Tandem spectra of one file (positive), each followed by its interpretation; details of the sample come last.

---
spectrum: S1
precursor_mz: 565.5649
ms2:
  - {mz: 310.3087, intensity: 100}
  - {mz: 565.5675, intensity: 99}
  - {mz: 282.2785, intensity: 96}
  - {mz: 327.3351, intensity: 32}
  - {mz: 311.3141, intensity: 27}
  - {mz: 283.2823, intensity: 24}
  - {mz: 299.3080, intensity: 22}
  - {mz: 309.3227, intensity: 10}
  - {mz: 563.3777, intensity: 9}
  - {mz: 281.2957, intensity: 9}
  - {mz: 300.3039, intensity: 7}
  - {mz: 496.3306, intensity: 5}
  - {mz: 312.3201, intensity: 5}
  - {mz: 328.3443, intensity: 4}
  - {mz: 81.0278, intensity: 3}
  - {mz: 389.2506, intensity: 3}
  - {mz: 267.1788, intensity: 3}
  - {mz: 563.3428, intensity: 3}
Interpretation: Candidate ion formulas, none certain: C36H73N2O2+ 0.33. Elutes at 538 s.

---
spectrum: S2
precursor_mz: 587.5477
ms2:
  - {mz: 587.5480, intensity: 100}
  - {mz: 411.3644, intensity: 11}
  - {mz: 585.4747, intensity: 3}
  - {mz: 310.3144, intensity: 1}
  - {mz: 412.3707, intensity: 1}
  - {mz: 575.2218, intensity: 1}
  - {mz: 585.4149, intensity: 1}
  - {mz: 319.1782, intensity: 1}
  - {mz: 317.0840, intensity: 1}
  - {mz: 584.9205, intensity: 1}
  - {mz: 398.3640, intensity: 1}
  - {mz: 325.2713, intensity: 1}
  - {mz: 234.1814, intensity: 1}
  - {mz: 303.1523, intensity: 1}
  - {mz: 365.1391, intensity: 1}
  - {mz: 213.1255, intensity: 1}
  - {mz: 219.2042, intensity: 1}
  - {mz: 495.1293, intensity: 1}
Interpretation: Ion formula probably C36H72N2NaO2+. Another ion of the same compound would help confirm this. Elutes at 539 s.

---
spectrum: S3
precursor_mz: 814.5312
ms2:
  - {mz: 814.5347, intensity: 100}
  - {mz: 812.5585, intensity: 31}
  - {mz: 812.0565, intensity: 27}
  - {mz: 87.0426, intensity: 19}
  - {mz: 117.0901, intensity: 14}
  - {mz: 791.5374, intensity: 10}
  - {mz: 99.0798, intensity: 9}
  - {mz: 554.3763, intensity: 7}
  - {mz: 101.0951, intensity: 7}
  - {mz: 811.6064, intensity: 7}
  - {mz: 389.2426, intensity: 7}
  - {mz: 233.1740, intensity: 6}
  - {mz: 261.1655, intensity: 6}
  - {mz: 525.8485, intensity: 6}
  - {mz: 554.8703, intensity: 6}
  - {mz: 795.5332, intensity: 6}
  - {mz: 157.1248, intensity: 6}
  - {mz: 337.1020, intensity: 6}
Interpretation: Low-mass fragments fit 87.0426 C4H7O2+. Elutes at 540 s.

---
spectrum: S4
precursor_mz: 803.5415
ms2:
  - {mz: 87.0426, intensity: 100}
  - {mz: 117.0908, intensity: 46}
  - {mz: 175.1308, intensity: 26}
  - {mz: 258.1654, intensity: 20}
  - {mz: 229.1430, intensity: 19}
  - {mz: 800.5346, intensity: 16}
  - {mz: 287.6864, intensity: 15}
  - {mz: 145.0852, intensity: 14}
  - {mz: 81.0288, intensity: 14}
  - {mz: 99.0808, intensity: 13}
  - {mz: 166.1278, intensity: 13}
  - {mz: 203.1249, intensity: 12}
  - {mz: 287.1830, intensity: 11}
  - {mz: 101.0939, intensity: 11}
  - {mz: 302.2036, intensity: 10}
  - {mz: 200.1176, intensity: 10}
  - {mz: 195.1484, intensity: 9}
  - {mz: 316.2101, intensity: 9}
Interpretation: Ion formula probably C48H76NaO8+. A better scan would help confirm this. Elutes at 542 s.

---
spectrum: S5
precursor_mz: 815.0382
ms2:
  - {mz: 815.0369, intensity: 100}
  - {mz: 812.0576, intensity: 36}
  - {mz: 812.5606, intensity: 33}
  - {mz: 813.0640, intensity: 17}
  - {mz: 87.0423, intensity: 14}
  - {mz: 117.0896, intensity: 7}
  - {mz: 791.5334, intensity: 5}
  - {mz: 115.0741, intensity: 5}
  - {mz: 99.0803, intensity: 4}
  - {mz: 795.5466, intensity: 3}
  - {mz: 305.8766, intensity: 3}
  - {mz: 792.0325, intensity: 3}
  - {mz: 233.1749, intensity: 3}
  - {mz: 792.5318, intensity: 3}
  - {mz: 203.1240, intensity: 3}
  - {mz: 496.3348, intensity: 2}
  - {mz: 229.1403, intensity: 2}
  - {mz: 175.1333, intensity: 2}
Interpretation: Low-mass fragments fit 99.0803 C6H11O+. Elutes at 543 s.

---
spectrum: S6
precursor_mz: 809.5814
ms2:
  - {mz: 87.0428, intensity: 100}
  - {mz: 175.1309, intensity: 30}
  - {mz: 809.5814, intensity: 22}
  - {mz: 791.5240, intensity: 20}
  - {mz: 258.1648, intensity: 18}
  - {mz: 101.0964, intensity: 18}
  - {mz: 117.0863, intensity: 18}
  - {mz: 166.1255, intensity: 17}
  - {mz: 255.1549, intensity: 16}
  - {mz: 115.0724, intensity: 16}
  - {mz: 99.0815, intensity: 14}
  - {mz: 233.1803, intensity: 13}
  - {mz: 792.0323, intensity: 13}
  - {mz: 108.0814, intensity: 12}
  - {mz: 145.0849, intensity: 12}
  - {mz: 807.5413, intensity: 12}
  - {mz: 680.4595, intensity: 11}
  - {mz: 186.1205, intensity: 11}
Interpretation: Low-mass fragments fit 101.0964 C6H13O+, 87.0428 C4H7O2+. Elutes at 543 s.

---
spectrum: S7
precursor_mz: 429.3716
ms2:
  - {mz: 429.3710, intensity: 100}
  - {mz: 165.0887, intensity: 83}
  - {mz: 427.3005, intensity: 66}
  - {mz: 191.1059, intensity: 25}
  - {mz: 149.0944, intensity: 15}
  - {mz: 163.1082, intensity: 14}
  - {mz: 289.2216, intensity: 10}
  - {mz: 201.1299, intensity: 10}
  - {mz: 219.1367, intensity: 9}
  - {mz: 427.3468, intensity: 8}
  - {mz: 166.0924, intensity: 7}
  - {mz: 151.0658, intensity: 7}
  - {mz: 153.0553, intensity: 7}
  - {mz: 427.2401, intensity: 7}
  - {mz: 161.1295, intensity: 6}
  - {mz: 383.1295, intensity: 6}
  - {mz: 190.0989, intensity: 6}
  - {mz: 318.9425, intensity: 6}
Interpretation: Main product ions: 191.1059 C12H15O2+, 149.0944 C10H13O+. Composition C29H49O2+; not identified further. Elutes at 545 s.

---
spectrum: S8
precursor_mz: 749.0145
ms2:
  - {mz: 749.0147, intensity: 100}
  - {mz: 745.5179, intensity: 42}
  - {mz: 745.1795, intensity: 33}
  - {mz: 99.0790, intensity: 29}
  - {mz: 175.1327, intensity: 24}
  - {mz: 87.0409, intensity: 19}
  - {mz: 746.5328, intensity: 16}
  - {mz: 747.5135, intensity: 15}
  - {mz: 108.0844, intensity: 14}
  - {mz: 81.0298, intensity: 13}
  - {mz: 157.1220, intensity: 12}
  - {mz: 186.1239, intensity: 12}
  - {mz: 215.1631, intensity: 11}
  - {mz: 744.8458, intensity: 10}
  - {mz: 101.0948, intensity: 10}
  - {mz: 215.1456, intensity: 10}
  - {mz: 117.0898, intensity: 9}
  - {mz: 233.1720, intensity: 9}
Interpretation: Low-mass fragments fit 157.1220 C9H17O2+. Elutes at 547 s.

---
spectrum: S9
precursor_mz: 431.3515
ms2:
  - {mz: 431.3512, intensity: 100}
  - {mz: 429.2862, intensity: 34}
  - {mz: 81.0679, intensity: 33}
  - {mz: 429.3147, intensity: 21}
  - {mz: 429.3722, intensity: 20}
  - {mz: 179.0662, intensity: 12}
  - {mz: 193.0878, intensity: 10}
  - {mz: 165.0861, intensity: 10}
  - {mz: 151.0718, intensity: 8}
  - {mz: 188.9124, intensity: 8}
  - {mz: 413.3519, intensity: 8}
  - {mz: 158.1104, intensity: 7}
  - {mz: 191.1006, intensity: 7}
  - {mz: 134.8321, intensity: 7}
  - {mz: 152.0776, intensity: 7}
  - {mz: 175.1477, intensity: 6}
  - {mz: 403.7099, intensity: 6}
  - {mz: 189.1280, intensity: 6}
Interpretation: Ion formula probably C28H47O3+. Much of the strong signal is not assigned to this ion. Elutes at 547 s.

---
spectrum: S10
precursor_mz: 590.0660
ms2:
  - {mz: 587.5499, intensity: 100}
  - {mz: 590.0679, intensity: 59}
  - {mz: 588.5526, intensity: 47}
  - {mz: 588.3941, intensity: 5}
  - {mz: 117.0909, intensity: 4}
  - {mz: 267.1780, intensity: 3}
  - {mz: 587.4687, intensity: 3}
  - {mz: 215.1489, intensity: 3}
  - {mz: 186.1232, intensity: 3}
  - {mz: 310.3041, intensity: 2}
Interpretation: Likely inorganic or metal-containing ion. A better scan would help confirm this. Elutes at 548 s.

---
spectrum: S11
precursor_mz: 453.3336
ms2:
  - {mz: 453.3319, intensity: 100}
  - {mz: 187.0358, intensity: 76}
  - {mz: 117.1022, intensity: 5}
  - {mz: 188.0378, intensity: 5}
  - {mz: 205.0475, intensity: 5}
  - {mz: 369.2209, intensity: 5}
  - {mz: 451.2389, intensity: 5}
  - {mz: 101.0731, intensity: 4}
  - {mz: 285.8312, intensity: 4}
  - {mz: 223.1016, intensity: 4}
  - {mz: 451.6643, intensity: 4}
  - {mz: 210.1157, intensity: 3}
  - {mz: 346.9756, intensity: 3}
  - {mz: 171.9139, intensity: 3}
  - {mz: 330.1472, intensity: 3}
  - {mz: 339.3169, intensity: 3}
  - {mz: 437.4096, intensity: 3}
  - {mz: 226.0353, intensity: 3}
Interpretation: Ion formula probably C30H45O3+. A better scan would help confirm this. Elutes at 553 s.

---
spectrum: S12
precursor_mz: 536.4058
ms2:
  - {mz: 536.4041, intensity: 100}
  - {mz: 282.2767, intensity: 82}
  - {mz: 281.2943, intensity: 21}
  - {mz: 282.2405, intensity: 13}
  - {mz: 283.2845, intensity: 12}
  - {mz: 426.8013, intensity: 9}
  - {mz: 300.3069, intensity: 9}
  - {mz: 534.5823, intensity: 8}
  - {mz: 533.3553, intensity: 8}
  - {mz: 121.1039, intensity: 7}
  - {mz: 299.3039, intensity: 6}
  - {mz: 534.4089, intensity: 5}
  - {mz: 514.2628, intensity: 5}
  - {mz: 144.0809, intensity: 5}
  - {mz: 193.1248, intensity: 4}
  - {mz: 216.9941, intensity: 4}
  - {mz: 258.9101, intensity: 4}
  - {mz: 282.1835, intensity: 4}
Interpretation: Ion formula probably C35H54NO3+. A better scan would help confirm this. Elutes at 554 s.

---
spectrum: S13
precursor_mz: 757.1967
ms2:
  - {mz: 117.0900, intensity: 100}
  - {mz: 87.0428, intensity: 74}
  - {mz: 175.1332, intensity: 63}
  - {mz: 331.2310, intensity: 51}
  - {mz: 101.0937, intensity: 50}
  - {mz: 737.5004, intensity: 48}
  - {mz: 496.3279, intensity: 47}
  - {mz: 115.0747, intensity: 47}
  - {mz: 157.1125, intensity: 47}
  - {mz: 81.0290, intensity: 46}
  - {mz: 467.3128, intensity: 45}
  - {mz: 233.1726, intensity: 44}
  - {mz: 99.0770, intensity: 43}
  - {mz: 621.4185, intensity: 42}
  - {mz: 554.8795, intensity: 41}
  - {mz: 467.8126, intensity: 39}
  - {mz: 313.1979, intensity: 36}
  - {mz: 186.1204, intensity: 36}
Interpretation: Low-mass fragments fit 115.0747 C6H11O2+, 87.0428 C4H7O2+. Elutes at 556 s.

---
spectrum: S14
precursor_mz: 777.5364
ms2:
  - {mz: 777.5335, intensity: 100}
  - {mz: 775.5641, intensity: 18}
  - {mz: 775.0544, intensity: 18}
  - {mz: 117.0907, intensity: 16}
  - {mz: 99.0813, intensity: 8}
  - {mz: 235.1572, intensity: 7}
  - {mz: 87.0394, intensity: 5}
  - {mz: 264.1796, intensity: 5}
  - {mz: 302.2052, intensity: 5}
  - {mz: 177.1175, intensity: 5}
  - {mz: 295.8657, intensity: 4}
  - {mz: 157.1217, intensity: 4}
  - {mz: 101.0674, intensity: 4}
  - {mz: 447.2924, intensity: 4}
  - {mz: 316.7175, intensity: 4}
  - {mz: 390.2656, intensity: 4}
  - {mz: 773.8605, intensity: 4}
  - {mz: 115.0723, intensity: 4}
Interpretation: Low-mass fragments fit 157.1217 C9H17O2+, 117.0907 C6H13O2+. Elutes at 556 s.

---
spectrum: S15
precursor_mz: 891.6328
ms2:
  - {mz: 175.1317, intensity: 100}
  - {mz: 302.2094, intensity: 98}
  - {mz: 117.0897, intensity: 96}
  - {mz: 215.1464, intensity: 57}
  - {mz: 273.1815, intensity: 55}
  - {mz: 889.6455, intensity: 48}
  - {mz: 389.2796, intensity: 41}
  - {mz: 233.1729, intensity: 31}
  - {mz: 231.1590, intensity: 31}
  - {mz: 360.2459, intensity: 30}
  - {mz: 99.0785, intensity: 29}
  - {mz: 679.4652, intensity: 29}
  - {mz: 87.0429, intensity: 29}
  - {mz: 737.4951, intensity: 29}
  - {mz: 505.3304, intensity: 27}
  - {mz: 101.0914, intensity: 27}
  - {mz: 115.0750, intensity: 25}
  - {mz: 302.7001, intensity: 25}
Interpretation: Low-mass fragments fit 115.0750 C6H11O2+, 87.0429 C4H7O2+. Elutes at 557 s.

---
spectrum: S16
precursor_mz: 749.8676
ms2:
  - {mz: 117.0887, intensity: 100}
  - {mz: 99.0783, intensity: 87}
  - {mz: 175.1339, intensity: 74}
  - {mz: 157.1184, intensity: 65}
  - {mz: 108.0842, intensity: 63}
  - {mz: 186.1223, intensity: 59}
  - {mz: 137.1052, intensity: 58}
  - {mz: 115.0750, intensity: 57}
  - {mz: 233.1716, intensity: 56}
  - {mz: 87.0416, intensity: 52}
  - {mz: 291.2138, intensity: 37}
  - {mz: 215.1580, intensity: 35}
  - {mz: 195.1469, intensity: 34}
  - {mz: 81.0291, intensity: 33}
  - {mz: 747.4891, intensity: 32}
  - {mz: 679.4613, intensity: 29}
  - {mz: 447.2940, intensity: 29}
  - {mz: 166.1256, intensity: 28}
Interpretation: Low-mass fragments fit 115.0750 C6H11O2+. Elutes at 559 s.

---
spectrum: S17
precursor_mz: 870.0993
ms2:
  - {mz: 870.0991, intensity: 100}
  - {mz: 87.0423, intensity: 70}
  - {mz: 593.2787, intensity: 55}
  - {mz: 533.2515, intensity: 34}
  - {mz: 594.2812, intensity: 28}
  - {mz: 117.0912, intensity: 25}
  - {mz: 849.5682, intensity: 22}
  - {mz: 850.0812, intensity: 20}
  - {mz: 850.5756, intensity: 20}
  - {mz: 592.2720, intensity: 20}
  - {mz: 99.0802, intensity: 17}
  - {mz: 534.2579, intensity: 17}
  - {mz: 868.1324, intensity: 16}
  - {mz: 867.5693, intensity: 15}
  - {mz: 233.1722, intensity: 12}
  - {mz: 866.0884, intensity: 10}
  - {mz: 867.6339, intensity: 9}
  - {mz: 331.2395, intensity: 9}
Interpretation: Low-mass fragments fit 117.0912 C6H13O2+, 99.0802 C6H11O+. Elutes at 562 s.

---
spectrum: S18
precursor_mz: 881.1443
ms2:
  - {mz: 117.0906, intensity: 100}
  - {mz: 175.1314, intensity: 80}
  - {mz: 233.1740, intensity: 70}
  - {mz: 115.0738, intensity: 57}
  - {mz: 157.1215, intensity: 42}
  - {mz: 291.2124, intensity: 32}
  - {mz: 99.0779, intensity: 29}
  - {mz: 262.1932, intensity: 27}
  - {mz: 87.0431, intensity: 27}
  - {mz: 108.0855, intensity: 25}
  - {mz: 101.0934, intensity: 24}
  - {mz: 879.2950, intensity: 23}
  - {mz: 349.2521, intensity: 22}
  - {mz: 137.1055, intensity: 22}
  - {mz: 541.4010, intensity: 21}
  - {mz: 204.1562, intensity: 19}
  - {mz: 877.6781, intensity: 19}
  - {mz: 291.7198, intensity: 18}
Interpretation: Low-mass fragments fit 157.1215 C9H17O2+, 117.0906 C6H13O2+, 87.0431 C4H7O2+. Elutes at 564 s.

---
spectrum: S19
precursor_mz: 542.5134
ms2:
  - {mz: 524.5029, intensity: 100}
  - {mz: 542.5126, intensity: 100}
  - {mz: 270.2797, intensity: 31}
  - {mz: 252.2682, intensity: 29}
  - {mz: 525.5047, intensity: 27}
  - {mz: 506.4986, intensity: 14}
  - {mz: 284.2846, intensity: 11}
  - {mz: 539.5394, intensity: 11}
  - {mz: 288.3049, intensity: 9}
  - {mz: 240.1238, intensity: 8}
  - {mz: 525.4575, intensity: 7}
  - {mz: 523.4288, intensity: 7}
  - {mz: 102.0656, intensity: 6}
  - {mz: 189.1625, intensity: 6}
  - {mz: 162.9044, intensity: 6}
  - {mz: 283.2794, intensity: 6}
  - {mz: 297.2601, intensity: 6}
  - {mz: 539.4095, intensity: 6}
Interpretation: Precursor loses H2O to 524.5029. Main product ions: 524.5029 C33H66NO3+, 252.2682 C17H34N+, 189.1625 C14H21+. Likely formula C33H67NO4 ([M+H]+, ion C33H68NO4+). Likely class: Sphingolipids. Elutes at 566 s.

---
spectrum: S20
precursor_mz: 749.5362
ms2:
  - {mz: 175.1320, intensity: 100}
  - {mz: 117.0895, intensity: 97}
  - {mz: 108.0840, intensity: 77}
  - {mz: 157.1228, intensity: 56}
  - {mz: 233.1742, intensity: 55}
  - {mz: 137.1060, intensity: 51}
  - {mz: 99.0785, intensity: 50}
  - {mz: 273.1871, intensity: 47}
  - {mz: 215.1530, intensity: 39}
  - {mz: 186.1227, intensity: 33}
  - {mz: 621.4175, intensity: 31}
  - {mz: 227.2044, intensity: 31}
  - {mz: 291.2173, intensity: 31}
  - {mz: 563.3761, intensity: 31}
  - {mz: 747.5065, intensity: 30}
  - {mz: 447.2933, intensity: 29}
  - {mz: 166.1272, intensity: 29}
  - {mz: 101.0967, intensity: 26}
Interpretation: Low-mass fragments fit 137.1060 C8H13N2+. Elutes at 566 s.

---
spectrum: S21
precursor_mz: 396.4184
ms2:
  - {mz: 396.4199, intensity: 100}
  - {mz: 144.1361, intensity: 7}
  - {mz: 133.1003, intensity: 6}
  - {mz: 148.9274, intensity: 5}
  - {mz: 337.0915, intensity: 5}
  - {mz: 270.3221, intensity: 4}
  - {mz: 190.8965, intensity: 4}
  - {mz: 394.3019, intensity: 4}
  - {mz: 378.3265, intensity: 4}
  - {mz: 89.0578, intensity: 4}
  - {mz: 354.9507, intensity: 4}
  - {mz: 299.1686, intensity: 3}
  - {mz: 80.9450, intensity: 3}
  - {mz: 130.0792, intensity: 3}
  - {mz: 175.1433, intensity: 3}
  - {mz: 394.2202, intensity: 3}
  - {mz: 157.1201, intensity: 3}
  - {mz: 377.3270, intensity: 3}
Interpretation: Ion formula probably C26H54NO+. A better scan would help confirm this. Elutes at 566 s.

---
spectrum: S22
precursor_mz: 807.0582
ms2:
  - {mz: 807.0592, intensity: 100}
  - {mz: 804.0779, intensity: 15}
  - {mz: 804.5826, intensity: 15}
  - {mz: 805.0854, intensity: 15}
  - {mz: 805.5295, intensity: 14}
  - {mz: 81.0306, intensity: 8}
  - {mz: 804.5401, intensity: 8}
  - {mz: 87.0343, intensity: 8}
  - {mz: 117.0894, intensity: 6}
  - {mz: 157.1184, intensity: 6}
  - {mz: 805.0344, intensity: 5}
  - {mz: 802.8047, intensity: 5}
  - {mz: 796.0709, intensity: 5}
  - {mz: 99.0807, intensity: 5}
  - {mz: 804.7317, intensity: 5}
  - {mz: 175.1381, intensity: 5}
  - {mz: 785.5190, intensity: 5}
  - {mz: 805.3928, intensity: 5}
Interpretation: Low-mass fragments fit 99.0807 C6H11O+. Elutes at 568 s.

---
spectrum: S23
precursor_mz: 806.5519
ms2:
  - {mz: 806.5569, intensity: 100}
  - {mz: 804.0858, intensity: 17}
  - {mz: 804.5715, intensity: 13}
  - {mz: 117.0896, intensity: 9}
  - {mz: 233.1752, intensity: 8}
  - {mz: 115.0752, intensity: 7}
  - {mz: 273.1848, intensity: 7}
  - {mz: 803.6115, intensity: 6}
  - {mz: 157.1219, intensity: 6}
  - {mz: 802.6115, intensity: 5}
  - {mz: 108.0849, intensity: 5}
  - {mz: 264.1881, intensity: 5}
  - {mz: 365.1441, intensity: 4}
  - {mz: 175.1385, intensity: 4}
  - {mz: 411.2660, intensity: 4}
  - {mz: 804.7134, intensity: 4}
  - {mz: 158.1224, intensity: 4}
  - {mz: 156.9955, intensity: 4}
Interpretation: Low-mass fragments fit 157.1219 C9H17O2+, 115.0752 C6H11O2+. Elutes at 569 s.

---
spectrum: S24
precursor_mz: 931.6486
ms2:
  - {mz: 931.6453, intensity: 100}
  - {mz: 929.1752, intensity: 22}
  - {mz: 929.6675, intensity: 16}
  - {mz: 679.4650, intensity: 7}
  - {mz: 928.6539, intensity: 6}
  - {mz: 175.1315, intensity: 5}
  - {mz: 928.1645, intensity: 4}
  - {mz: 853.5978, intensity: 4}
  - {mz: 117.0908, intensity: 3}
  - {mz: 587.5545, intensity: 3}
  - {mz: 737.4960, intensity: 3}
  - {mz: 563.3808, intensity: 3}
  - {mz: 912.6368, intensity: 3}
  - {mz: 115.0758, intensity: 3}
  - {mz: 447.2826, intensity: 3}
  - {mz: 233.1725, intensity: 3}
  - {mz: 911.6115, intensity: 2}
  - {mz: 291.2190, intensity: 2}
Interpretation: Precursor loses C6H6 to 853.5978. Low-mass fragments fit 117.0908 C6H13O2+. Elutes at 570 s.

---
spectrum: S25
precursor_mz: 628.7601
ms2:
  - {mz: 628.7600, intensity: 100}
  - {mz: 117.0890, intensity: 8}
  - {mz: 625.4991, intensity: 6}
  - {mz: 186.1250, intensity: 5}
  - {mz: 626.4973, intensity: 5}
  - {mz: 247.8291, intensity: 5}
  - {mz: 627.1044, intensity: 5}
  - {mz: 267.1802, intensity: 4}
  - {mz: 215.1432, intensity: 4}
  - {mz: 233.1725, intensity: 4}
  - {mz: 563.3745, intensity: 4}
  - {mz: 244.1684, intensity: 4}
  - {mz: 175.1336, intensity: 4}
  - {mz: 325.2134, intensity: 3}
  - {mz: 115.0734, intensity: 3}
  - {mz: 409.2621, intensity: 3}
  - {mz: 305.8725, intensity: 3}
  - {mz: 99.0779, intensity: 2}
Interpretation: Likely inorganic or metal-containing ion. A better scan would help confirm this. Elutes at 571 s.

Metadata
Source: Homo sapiens
Instrument: maXis
Material: feces
Title: Danone fermentation study
